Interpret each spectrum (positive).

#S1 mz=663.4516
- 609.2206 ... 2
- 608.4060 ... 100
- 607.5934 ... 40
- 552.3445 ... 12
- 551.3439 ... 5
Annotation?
The ion is C42H64O4P+. This scan alone may not settle the call. Much of the strong signal is not assigned to this ion. Retention 21.2 min.

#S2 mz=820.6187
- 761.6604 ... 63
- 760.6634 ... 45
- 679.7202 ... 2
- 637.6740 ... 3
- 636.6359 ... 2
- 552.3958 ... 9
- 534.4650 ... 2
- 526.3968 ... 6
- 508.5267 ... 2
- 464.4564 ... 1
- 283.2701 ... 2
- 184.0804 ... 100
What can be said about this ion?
Ion formula probably C48H87NO7P+. This scan alone may not settle the call. Retention 21.6 min.

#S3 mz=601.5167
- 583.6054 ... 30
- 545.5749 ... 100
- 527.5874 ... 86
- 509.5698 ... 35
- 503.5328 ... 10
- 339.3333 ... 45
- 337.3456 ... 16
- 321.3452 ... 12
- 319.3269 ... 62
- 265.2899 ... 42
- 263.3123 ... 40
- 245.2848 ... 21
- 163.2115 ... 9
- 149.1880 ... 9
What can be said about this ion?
Ion formula probably C39H69O4+. This scan alone may not settle the call. Retention 22.5 min.

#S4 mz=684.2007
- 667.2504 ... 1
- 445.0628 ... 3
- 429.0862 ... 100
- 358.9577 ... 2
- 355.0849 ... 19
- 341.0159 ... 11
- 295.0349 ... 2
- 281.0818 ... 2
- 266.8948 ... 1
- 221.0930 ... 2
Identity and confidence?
Likely siloxane background ion. This scan alone may not settle the call. Retention 21.8 min.

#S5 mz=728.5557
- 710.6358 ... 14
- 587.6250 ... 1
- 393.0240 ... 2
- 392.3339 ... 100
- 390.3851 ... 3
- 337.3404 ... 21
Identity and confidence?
Ion formula probably C41H79NO7P+. This scan alone may not settle the call. Retention 22.1 min.

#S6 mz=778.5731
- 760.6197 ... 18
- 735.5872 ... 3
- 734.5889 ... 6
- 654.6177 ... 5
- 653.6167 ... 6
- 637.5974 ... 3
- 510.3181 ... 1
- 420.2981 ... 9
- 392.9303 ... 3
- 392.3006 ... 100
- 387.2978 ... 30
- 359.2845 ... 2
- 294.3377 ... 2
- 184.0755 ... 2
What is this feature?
The ion is C45H81NO7P+. Retention 22.4 min.

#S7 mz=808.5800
- 808.5826 ... 41 "C44H84NNaO8P+ precursor"
- 750.5170 ... 2
- 749.5085 ... 65 "C41H75NaO8P+ loss of C3H9N"
- 626.5211 ... 3
- 625.5156 ... 100
- 603.5341 ... 30 "C39H71O4+"
- 524.3109 ... 1
- 506.3590 ... 1
- 469.2693 ... 1
- 465.2376 ... 4
- 184.0732 ... 10
- 146.9817 ... 56 "C2H5NaO4P+"
Best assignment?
The ion is C44H84NNaO8P+. Class: Glycerophospholipids. Retention 21.1 min.

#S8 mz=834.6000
- 834.5979 ... 24 "C46H86NNaO8P+ precursor"
- 775.5233 ... 46 "C43H77NaO8P+ loss of C3H9N"
- 651.5309 ... 100
- 629.5494 ... 26 "C41H73O4+"
- 528.3442 ... 1
- 491.2523 ... 4
- 469.2684 ... 1
- 184.0732 ... 3
- 146.9816 ... 44 "C2H5NaO4P+"
What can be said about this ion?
Ion formula probably C46H86NNaO8P+. Class: Glycerophospholipids. Retention 21.5 min.

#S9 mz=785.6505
- 767.7676 ... 18
- 726.6501 ... 14 "C44H89NO4P+ loss of CHNO2"
- 725.6650 ... 39
- 724.6846 ... 3
- 661.6719 ... 1
- 601.7758 ... 1
- 184.0985 ... 100 "C12H12N2+•"
What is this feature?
Ion C45H90N2O6P+, likely [M+H]+ of C45H89N2O6P; structure open. Retention 22.6 min.

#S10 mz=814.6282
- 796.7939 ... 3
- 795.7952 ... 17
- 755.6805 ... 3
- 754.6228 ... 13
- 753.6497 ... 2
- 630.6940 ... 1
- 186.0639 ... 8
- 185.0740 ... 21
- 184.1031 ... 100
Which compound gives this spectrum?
Ion formula probably C46H89NO8P+. This scan alone may not settle the call. Much of the strong signal is not assigned to this ion. Retention 22.2 min.

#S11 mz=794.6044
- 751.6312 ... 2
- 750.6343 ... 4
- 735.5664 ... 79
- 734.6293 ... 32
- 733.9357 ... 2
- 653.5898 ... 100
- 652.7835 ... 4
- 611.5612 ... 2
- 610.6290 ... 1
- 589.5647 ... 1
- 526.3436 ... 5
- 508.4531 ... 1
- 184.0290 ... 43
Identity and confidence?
Ion formula probably C46H85NO7P+. This scan alone may not settle the call. Retention 21.7 min.

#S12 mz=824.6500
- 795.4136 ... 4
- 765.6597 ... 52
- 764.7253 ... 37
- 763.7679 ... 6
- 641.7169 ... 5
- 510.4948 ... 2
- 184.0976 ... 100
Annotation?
Ion formula probably C48H91NO7P+. This scan alone may not settle the call. Retention 22.7 min.

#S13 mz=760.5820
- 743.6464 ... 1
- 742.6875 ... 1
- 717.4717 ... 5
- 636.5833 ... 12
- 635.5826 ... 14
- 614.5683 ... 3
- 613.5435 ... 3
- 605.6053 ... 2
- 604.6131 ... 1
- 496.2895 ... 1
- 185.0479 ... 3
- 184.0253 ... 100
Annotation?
The ion is C42H83NO8P+. This scan alone may not settle the call. Retention 21.3 min.

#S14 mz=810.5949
- 810.5981 ... 9 "C44H86NNaO8P+ precursor"
- 752.5287 ... 8
- 751.5231 ... 24 "C41H77NaO8P+ loss of C3H9N"
- 628.5355 ... 22
- 627.5309 ... 71 "C39H72NaO4+"
- 606.5539 ... 14
- 605.5499 ... 46 "C39H73O4+"
- 469.2690 ... 2
- 467.2529 ... 5 "C23H41NaO6P+"
- 265.2521 ... 2
- 184.0731 ... 70
- 146.9817 ... 100 "C2H5NaO4P+"
- 124.9997 ... 2
- 95.0852 ... 2
What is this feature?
The ion is C44H86NNaO8P+. This scan alone may not settle the call. Retention 22.0 min.

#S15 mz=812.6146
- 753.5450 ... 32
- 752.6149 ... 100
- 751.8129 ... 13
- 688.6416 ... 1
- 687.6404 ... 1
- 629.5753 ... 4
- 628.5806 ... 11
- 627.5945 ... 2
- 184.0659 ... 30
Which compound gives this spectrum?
Ion formula probably C46H87NO8P+. This scan alone may not settle the call. Retention 22.0 min.

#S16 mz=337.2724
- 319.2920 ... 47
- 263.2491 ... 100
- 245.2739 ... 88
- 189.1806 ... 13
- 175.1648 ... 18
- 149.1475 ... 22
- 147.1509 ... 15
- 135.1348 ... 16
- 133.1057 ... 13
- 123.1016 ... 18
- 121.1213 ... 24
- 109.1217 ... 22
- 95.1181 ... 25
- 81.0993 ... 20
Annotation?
Ion formula probably C21H37O3+. This scan alone may not settle the call. Retention 22.5 min.

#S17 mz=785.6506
- 767.7413 ... 17
- 726.6331 ... 18
- 725.6447 ... 26
- 602.6290 ... 2
- 601.6082 ... 3
- 184.0966 ... 100 "C9H14NO3+"
What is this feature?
Ion C45H90N2O6P+, likely [M+H]+ of C45H89N2O6P; structure open. This scan alone may not settle the call. Retention 22.0 min.

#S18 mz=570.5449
- 570.5460 ... 100 "C35H72NO4+ precursor"
- 272.2958 ... 16
- 254.2856 ... 8
- 225.2210 ... 15 "C15H29O+"
- 149.1322 ... 5 "C11H17+"
- 137.1324 ... 5 "C10H17+"
- 135.1166 ... 12 "C10H15+"
- 123.1166 ... 9 "C9H15+"
- 121.1009 ... 12 "C9H13+"
- 111.1169 ... 4 "C8H15+"
- 109.1009 ... 15 "C8H13+"
- 107.0852 ... 3 "C8H11+"
- 97.1010 ... 7 "C7H13+"
- 95.0851 ... 24 "C7H11+"
Identity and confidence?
Ion formula probably C35H72NO4+. This scan alone may not settle the call. Retention 22.7 min.

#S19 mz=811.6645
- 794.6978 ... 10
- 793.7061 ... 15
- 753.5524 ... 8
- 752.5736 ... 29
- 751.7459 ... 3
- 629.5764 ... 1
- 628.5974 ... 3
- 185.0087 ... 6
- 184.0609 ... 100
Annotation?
Ion formula probably C47H92N2O6P+. This scan alone may not settle the call. Retention 22.2 min.

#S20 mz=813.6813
- 795.7098 ... 11
- 794.7214 ... 2
- 784.3676 ... 2
- 783.4133 ... 5
- 754.5841 ... 6
- 753.6161 ... 10 "C45H86O6P+ loss of C2H8N2"
- 752.6860 ... 1
- 630.7744 ... 1
- 185.0364 ... 2
- 184.0631 ... 100 "C11H8N2O+•"
Identity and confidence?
Ion formula probably C47H94N2O6P+. Retention 22.7 min.

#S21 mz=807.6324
- 807.6351 ... 3 "C45H89N2NaO6P+ precursor"
- 749.5663 ... 4
- 748.5610 ... 38 "C42H80NNaO6P+ loss of C3H9N"
- 625.5723 ... 9
- 624.5680 ... 100
- 602.5872 ... 2
- 584.5765 ... 3
- 146.9818 ... 11 "C2H5NaO4P+"
What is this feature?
Tentatively the lipid SM 40:2;O2 (C45H89N2O6P, [M+Na]+). Retention 22.3 min.

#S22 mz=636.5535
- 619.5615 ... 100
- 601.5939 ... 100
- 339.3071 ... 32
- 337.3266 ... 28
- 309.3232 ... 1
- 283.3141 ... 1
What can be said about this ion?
Likely inorganic or metal-containing ion. Retention 22.5 min.

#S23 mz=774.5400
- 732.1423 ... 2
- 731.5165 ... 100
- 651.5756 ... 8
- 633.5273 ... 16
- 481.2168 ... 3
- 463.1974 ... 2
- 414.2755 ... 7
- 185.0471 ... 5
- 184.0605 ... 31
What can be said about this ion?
Ion formula probably C43H78NNaO7P+. This scan alone may not settle the call. Retention 21.9 min.

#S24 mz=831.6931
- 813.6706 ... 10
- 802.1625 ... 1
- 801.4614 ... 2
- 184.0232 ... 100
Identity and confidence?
Ion formula probably C47H96N2O7P+. This scan alone may not settle the call. Retention 22.6 min.

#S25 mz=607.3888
- 607.3909 ... 1 "C38H56O4P+ precursor"
- 551.3278 ... 20 "C34H48O4P+ loss of C4H8"
- 495.2648 ... 100 "C30H40O4P+"
- 439.2022 ... 29 "C26H32O4P+"
- 383.1397 ... 4
Which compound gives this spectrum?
Ion C38H56O4P+, likely [M+H]+ of C38H55O4P; structure open. Class: Organic phosphoric acids and derivatives. Retention 21.2 min.
Ranked candidates for C38H55O4P [M+H]+: CC(C)(C)c1ccc(OP(=O)(Oc2ccc(C(C)(C)C)cc2C(C)(C)C)Oc2ccc(C(C)(C)C)cc2C(C)(C)C)cc1 (in silico): 16%; (2-tert-butylphenyl) bis(2,4-ditert-butylphenyl) phosphate, CC(C)(C)c1ccc(OP(=O)(Oc2ccccc2C(C)(C)C)Oc2ccc(C(C)(C)C)cc2C(C)(C)C)c(C(C)(C)C)c1: 4%; something else: 80%

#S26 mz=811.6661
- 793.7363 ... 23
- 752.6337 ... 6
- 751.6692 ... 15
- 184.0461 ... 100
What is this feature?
Ion formula probably C47H92N2O6P+. This scan alone may not settle the call. Retention 22.5 min.

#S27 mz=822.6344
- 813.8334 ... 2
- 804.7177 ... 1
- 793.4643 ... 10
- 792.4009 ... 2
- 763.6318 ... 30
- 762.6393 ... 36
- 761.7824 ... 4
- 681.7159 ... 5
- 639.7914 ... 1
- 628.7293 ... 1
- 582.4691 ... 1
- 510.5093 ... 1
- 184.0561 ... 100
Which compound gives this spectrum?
Ion formula probably C48H89NO7P+. This scan alone may not settle the call. Retention 22.3 min.

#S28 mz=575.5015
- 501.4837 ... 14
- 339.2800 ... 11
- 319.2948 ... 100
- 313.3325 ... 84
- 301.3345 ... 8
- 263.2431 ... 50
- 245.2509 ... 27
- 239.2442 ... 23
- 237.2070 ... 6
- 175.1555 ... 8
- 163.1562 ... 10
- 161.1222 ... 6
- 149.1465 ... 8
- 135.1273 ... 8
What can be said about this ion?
Ion formula probably C37H67O4+. This scan alone may not settle the call. Retention 22.4 min.

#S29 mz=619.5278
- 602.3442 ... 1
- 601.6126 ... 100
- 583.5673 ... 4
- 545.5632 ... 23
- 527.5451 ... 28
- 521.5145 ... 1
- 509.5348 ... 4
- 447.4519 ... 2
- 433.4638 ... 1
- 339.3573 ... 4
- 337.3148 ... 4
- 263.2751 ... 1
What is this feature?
The ion is C39H71O5+. This scan alone may not settle the call. Much of the strong signal is not assigned to this ion. Retention 22.6 min.

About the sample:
Acquired on: LTQ Velos ETD
Run type: pooled QC
Method: LC-MS/MS lipidomics positive mode
Data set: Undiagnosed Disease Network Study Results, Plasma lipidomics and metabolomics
